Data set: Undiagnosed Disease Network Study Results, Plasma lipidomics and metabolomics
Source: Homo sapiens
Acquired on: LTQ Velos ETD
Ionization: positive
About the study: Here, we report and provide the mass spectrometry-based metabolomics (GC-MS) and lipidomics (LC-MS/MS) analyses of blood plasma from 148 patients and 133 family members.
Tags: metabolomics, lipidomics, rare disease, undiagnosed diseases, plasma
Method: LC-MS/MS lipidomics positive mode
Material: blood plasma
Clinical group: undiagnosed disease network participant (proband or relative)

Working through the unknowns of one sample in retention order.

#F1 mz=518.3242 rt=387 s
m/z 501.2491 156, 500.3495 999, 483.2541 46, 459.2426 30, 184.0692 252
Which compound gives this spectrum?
The ion is C26H49NO7P+. This scan alone may not settle the call. Some main peaks are unassigned, so the spectrum may be mixed.

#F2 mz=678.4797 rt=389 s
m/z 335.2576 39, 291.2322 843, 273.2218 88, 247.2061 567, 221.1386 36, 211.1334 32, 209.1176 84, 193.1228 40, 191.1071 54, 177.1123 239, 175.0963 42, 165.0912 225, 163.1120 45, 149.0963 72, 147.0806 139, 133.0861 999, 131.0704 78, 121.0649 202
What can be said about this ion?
Tentatively CCCCCCCCCc1ccc(OCCOCCOCCOCCOCCOCCOCCOCCOCCOCCO)cc1 or a related isomer (C35H64O11, [M+NH4]+). Class: Phenol ethers.
Peak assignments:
  121.0649 = C8H9O+
  131.0704 = C6H11O3+
  133.0861 = C6H13O3+
  147.0806 = C10H11O+
  149.0963 = C10H13O+
  163.1120 = C11H15O+
  165.0912 = C10H13O2+
  175.0963 = C8H15O4+
  177.1123 = C8H17O4+
  191.1071 = C12H15O2+
  209.1176 = C12H17O3+
  247.2061 = C17H27O+
  273.2218 = C19H29O+
  291.2322 = C19H31O2+
Candidates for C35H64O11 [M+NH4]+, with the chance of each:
  34% CCCCCCCCCc1ccc(OCCOCCOCCOCCOCCOCCOCCOCCOCCOCCO)cc1
  6% CC(C)CC(C)CC(C)c1ccc(OCCOCCOCCOCCOCCOCCOCCOCCOCCOCCO)cc1
  6% CCC(C)CCC(CC)c1ccc(OCCOCCOCCOCCOCCOCCOCCOCCOCCOCCO)cc1
  4% CCCCCCC(C)(C)c1ccc(OCCOCCOCCOCCOCCOCCOCCOCCOCCOCCO)cc1
  3% CC(C)CCCCCCc1ccc(OCCOCCOCCOCCOCCOCCOCCOCCOCCOCCO)cc1
  47% none of these

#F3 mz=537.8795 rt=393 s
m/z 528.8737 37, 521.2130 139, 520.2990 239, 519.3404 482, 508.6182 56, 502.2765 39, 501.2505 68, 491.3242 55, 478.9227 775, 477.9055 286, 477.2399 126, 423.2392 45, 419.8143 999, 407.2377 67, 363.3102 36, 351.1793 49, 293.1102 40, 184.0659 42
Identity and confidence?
Reads as inorganic or metal-containing ion. This scan alone may not settle the call.
